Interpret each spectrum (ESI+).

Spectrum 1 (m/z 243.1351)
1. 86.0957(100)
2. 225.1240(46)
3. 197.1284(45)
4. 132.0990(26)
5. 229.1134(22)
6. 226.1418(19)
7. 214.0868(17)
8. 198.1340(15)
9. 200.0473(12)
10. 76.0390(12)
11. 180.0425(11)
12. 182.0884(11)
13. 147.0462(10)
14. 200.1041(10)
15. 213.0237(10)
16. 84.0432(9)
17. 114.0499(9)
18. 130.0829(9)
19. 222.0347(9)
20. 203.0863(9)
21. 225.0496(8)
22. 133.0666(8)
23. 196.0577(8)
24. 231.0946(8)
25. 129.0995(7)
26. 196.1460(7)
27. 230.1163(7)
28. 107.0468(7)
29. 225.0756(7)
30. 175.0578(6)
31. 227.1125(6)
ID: Losses from the precursor: H2O to 225.1240, CH2O2 to 197.1284. Low-mass fragments fit 86.0957 C5H12N+, 76.0390 C2H6NO2+. Commonly read as 86.0957 (leucine or isoleucine immonium), though other structures fit. Formula: undetermined. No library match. tR 2.1 min.

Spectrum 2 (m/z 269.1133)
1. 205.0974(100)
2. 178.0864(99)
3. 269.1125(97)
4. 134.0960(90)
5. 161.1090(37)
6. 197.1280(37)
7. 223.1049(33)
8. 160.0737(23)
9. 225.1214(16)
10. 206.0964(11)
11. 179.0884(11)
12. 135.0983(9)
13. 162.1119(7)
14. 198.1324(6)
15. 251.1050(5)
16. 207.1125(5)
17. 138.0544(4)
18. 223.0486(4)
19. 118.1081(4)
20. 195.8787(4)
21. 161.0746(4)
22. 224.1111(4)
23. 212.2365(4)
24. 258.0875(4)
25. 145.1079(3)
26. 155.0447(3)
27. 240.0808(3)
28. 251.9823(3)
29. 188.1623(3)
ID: Best ion formula, uncertain: C12H17N2O5+. A better scan would help confirm this. tR 2.2 min.
Peaks:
134.0960 C9H12N+
138.0544 C7H8NO2+
178.0864 C10H12NO2+ (loss of C2H5NO3)
197.1280 C10H17N2O2+ (loss of C2O3)
205.0974 C11H13N2O2+ (loss of CH2O2 + H2O)
207.1125 C11H15N2O2+ (loss of CH2O3)
269.1125 C12H17N2O5+ precursor

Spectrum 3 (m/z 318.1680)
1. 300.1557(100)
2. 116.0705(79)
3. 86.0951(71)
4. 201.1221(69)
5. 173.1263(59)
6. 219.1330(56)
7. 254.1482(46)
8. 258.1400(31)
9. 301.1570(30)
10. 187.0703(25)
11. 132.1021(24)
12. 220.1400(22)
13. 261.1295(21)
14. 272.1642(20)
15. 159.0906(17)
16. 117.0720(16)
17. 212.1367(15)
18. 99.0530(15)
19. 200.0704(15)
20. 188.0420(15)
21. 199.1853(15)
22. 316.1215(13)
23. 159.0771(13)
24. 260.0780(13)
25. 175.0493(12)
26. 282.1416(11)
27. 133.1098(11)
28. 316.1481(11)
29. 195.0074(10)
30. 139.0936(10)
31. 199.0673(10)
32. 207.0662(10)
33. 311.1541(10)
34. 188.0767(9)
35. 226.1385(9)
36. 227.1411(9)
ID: Losses from the precursor: H2O to 300.1557. Low-mass fragments fit 159.0906 C10H11N2+, 132.1021 C6H14NO2+, 116.0705 C5H10NO2+. Commonly read as 159.0906 (tryptophan immonium), though other structures fit. Formula: undetermined. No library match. tR 2.1 min.

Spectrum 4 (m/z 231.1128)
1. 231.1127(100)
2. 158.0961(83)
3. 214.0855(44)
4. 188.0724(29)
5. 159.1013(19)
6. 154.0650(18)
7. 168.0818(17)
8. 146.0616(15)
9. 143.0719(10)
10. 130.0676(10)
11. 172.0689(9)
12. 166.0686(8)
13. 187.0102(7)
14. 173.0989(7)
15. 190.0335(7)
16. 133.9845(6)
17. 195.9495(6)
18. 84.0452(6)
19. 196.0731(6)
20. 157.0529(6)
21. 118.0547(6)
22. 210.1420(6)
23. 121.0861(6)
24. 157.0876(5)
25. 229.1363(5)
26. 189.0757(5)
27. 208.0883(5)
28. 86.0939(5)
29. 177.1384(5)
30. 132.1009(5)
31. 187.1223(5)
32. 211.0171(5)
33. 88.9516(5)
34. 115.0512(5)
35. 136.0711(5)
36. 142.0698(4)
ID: [M+H]+ of C13H14N2O2, probably Tetrahydroharman-3-carboxylic acid, CC1NC(C(=O)O)Cc2c1[nH]c1ccccc21. Likely class: Harmala alkaloids. A better scan would help confirm this. tR 2.2 min.
Structure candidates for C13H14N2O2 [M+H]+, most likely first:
Tetrahydroharman-3-carboxylic acid, CC1NC(C(=O)O)Cc2c1[nH]c1ccccc21: 0.80
not listed: 0.20
Peaks:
143.0719 C10H9N+•
154.0650 C11H8N+ (loss of C2H7NO2)
158.0961 C11H12N+ (loss of C2H3NO2)
187.1223 C12H15N2+ (loss of CO2)
214.0855 C13H12NO2+ (loss of NH3)
231.1127 C13H15N2O2+ precursor

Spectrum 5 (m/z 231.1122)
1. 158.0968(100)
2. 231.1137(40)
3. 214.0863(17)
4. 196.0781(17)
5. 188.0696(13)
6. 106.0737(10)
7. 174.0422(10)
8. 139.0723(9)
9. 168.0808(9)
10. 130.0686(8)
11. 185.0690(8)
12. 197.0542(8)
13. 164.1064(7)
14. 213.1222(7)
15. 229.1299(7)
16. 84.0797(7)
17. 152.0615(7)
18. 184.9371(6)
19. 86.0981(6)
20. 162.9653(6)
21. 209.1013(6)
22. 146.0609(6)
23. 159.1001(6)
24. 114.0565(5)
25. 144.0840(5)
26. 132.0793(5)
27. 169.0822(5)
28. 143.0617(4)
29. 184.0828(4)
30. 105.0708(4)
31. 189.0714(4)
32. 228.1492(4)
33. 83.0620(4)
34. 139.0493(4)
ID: C13H15N2O2+; most likely C13H14N2O2 as [M+H]+. No structure assigned. tR 2.2 min.
Structure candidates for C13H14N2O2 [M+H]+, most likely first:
Tetrahydroharman-3-carboxylic acid, CC1NC(C(=O)O)Cc2c1[nH]c1ccccc21: 0.34
not listed: 0.66
Peaks:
84.0797 C5H10N+
158.0968 C11H12N+ (loss of C2H3NO2)
164.1064 C10H14NO+ (loss of C3HNO)
168.0808 C12H10N+ (loss of CH5NO2)
188.0696 C11H10NO2+ (loss of C2H5N)
214.0863 C13H12NO2+ (loss of NH3)
231.1137 C13H15N2O2+ precursor

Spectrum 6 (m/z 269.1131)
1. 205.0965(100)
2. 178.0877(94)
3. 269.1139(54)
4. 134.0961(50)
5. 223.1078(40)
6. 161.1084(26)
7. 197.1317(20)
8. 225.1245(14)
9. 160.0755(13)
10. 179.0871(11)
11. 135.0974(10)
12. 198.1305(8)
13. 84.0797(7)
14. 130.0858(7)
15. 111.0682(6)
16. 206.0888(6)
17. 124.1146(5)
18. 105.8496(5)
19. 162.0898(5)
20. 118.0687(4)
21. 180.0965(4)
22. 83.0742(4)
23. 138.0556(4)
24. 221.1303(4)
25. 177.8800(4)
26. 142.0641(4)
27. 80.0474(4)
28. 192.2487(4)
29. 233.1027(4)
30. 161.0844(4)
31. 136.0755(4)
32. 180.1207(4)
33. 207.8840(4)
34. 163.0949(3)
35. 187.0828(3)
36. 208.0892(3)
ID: C12H17N2O5+; most likely C12H16N2O5 as [M+H]+. No structure assigned. A better scan would help confirm this. tR 2.2 min.
Peaks:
84.0797 C5H10N+
130.0858 C6H12NO2+
134.0961 C9H12N+
160.0755 C10H10NO+
205.0965 C11H13N2O2+ (loss of CH2O2 + H2O)
223.1078 C11H15N2O3+ (loss of CH2O2)
269.1139 C12H17N2O5+ precursor

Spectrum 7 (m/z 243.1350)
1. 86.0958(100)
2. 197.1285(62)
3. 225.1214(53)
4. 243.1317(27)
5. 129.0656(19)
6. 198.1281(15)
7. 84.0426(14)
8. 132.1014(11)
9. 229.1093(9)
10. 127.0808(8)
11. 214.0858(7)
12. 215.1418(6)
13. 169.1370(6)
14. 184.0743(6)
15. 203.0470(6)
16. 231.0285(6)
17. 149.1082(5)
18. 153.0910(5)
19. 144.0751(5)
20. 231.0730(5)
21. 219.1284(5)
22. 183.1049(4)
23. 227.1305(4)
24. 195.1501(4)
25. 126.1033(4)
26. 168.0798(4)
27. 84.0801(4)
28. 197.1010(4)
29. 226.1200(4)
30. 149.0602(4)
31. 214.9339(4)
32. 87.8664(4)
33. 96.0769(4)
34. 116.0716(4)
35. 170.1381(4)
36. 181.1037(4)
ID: C11H19N2O4+; most likely C11H18N2O4 as [M+H]+. No structure assigned. A better scan would help confirm this. tR 2.1 min.
Peaks:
86.0958 C5H12N+
129.0656 C5H9N2O2+
132.1014 C6H14NO2+
153.0910 C9H13O2+ (loss of C2H6N2O2)
197.1285 C10H17N2O2+ (loss of CH2O2)
243.1317 C11H19N2O4+ precursor

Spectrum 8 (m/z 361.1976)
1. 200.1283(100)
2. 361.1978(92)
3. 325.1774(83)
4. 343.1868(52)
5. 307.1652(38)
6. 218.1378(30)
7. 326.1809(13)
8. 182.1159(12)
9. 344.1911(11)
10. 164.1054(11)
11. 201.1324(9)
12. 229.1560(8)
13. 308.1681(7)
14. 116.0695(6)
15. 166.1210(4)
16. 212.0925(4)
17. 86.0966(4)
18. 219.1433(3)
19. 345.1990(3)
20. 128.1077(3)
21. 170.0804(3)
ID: C16H29N2O7+; most likely C16H28N2O7 as [M+H]+. No structure assigned. tR 2.0 min.

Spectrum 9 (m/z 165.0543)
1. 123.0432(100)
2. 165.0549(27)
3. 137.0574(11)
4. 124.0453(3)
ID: Best ion formula, uncertain: C9H9O3+. A better scan would help confirm this. tR 2.0 min.
Peaks:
123.0432 C7H7O2+ (loss of C2H2O)
165.0549 C9H9O3+ precursor

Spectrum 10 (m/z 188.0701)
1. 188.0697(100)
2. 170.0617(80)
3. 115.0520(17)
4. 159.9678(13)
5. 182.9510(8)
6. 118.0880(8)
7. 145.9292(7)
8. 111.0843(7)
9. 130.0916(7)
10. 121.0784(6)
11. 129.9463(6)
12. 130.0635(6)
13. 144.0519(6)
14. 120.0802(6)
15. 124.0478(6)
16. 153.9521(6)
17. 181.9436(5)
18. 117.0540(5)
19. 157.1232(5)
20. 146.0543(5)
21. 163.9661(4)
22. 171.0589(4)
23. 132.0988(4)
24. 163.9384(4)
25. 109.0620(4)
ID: Best ion formula, uncertain: C11H10NO2+. tR 2.1 min.

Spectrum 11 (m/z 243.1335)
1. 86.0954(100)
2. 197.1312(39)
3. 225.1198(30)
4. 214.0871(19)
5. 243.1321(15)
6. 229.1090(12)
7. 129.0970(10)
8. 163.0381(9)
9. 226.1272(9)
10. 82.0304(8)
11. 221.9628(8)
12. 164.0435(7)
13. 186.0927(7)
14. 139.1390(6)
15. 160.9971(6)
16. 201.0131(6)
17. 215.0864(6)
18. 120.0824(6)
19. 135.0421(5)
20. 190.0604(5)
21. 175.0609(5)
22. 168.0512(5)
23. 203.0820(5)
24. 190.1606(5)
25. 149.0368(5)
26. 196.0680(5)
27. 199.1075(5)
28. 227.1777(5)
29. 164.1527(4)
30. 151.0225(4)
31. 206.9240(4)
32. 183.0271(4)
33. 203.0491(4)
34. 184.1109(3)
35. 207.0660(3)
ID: C11H19N2O4+; most likely C11H18N2O4 as [M+H]+. No structure assigned. tR 2.2 min.

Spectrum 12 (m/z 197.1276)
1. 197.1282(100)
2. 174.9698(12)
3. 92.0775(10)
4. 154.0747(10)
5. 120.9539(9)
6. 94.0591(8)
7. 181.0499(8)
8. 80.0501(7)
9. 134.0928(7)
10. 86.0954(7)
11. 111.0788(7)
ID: Best ion formula, uncertain: C10H17N2O2+. A better scan would help confirm this. tR 2.0 min.

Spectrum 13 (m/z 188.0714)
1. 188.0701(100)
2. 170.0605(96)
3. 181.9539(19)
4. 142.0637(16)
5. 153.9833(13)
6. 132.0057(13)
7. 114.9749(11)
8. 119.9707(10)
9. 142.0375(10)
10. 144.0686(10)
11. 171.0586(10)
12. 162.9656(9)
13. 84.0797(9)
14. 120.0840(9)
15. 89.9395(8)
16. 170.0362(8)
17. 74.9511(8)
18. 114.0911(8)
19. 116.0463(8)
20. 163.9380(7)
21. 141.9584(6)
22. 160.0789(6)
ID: Best ion formula, uncertain: C11H10NO2+. A better scan would help confirm this. tR 2.1 min.

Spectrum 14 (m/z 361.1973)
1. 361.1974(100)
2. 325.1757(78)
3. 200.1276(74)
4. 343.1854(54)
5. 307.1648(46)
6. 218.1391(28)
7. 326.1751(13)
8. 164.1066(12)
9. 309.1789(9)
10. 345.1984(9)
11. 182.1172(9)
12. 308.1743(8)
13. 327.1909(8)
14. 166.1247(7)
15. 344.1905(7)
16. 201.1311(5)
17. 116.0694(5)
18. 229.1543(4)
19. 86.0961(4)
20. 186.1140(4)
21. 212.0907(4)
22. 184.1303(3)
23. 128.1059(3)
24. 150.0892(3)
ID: C16H29N2O7+; most likely C16H28N2O7 as [M+H]+. No structure assigned. Likely class: Carboxylic acids and derivatives. tR 2.0 min.
Peaks:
86.0961 C5H12N+
116.0694 C5H10NO2+
164.1066 C10H14NO+
182.1172 C10H16NO2+
200.1276 C10H18NO3+
212.0907 C10H14NO4+
229.1543 C11H21N2O3+
307.1648 C16H23N2O4+ (loss of 3 H2O)
325.1757 C16H25N2O5+ (loss of 2 H2O)
343.1854 C16H27N2O6+ (loss of H2O)
361.1974 C16H29N2O7+ precursor

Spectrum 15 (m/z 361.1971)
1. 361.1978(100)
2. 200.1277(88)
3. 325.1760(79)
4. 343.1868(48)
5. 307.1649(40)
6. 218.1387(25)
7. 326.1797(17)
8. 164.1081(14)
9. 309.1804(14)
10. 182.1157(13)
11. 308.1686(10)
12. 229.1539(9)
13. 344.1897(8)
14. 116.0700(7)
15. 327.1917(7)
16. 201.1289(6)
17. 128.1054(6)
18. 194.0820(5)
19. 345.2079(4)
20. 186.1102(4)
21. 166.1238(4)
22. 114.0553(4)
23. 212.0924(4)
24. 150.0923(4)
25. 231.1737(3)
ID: C16H29N2O7+; most likely C16H28N2O7 as [M+H]+. No structure assigned. tR 2.0 min.
Peaks:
114.0553 C5H8NO2+
116.0700 C5H10NO2+
200.1277 C10H18NO3+
218.1387 C10H20NO4+
229.1539 C11H21N2O3+
307.1649 C16H23N2O4+ (loss of 3 H2O)
325.1760 C16H25N2O5+ (loss of 2 H2O)
361.1978 C16H29N2O7+ precursor

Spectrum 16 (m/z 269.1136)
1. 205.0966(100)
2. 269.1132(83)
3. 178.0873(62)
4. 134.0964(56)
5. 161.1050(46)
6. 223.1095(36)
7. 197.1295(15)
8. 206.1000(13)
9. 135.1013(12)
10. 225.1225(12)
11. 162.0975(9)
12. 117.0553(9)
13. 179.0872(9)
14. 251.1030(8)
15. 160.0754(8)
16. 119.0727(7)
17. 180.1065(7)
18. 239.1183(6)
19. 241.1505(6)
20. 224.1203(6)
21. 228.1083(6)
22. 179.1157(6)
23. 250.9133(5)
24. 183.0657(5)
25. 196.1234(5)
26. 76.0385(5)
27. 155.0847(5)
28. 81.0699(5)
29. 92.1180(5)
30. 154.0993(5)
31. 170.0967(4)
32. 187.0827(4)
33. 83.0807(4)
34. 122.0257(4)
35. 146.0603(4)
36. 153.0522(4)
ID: Composition C12H17N2O5+; not identified further. A better scan would help confirm this. tR 2.2 min.

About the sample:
Organism or sample type: Homo sapiens
MS platform: maXis
Study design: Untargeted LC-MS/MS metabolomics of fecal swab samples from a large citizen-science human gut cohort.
Clinical group: healthy
Extract: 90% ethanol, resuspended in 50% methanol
Material: feces
Data set: AmericanGut3K dataset
Tags: Fecal
